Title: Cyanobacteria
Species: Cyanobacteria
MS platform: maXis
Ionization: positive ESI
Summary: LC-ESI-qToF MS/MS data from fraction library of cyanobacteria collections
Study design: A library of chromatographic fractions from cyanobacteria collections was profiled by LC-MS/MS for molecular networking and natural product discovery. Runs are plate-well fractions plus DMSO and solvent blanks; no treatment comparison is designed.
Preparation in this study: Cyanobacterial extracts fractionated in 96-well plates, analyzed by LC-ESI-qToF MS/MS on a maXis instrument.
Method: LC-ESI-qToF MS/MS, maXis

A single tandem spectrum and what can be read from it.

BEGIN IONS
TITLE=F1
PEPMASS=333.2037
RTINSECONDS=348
207.100 999
333.202 591 C18H30NaO4+ (precursor)
287.163 500 C16H24NaO3+ loss of C2H6O
204.112 488
331.070 410
229.080 394
208.104 327
313.177 228
247.131 183
133.063 163
END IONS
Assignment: Ion C18H30NaO4+, likely [M+Na]+ of C18H30O4; structure open. This scan alone may not settle the call.
